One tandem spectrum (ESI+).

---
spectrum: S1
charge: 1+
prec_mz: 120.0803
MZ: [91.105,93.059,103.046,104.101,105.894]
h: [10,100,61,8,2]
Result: Ion formula probably C8H10N+. A better scan would help confirm this. It comes off at 489 s.

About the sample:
Instrument: LTQ Orbitrap Velos (Thermo Scientific)
Run details: run type: pooled QC
Title: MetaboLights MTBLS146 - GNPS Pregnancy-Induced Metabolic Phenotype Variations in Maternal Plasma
Keywords: Homo sapiens
